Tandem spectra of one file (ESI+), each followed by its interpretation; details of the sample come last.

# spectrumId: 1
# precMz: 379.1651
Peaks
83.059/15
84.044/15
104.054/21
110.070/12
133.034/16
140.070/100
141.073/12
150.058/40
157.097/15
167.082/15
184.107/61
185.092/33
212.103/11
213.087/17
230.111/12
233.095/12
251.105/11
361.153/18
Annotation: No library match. No formula scored well. Mass differences fit H2O to 361.153. Low-mass fragments fit 140.070 C7H10NO2+, 84.044 C4H6NO+. tR 0.5 min.

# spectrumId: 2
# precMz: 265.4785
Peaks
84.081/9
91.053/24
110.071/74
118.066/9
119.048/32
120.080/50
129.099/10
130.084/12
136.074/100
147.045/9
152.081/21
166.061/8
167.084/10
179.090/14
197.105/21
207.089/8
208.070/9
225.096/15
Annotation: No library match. No formula scored well. tR 2.3 min.

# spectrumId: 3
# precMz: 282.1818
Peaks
72.080/5 [C4H10N+]
84.080/12 [C5H10N+]
86.096/25 [C5H12N+]
103.054/5 [C8H7+]
110.070/33 [C5H8N3+]
116.070/6 [C5H10NO2+]
120.080/100
121.084/6
129.102/21
130.084/25
136.077/8
147.113/15 [C6H15N2O2+]
158.089/5
175.116/4
181.108/5
186.125/6
204.133/17 [C8H18N3O3+]
233.164/5
Annotation: Likely Phenylalanylvaline, CC(C)C(NC(=O)C(N)Cc1ccccc1)C(=O)O or a close isomer (C14H20N2O3, [M+NH4]+). Class: Carboxylic acids and derivatives. Confidence 0.73. tR 2.6 min.
Chance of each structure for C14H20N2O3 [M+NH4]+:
0.73 Phenylalanylvaline, CC(C)C(NC(=O)C(N)Cc1ccccc1)C(=O)O
0.27 something else

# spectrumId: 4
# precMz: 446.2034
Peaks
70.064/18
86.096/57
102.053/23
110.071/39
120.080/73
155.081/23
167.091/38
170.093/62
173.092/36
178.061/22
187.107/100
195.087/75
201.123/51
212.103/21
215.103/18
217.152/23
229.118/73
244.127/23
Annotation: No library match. No formula scored well. Low-mass fragments fit 155.081 C7H11N2O2+, 110.071 C5H8N3+, 86.096 C5H12N+. tR 3.0 min.

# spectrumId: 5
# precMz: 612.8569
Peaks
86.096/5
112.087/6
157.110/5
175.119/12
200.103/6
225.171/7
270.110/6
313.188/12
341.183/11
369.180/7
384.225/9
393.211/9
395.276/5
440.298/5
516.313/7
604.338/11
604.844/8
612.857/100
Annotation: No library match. No formula scored well. Low-mass fragments fit 112.087 C5H10N3+, 86.096 C5H12N+. tR 3.4 min.

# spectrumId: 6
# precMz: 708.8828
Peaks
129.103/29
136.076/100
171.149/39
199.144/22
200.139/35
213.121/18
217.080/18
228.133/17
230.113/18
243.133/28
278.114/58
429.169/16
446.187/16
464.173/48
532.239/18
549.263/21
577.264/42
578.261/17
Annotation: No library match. No formula scored well. Low-mass fragments fit 171.149 C9H19N2O+, 136.076 C8H10NO+. tR 3.5 min.

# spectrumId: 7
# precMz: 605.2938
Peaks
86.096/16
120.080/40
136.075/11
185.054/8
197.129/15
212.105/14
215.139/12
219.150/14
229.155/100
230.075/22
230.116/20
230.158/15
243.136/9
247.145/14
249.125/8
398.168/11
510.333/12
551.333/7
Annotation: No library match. No formula scored well. Low-mass fragments fit 136.075 C8H10NO+, 86.096 C5H12N+. tR 3.6 min.

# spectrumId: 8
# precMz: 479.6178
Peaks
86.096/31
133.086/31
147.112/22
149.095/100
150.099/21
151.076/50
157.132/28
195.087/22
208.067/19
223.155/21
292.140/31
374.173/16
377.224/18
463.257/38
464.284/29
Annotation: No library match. No formula scored well. Low-mass fragments fit 149.095 C10H13O+, 147.112 C6H15N2O2+, 86.096 C5H12N+. tR 4.5 min.

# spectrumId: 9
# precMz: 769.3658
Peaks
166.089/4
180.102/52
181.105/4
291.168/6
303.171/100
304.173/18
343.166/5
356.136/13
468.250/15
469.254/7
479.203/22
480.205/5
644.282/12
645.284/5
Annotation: Ion formula probably C39H53N4O12+. tR 4.7 min.

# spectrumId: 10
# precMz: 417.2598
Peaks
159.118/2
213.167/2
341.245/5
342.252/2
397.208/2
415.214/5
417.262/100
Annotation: Ion formula probably C23H38NaO5+. A better scan would help confirm this. tR 4.8 min.

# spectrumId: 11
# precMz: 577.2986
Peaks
301.076/7
401.266/100 [C23H38NaO4+]
402.270/25
403.275/5
577.297/16 [C29H46NaO10+ precursor]
Annotation: Likely CC(CC(=O)O)C1CCC2C3C(O)CC4CC(OC5OC(C(=O)O)C(O)C(O)C5O)CCC4(C)C3CCC12C or a close isomer (C29H46O10, [M+Na]+). Confidence 0.81. tR 5.0 min.
Chance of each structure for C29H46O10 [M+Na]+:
0.07 CC(CC(=O)OC1OC(C(=O)O)C(O)C(O)C1O)C1CCC2C3C(O)CC4CC(O)CCC4(C)C3CCC12C
0.04 CC(CC(=O)O)C1CCC2C3C(O)CC4CC(OC5OC(C(=O)O)C(O)C(O)C5O)CCC4(C)C3CCC12C
0.89 something else

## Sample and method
Sample origin: Mus musculus
Instrument: impact
Method: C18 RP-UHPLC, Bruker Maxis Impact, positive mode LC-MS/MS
Tags: GNPS, Metabolomics, mus musculus
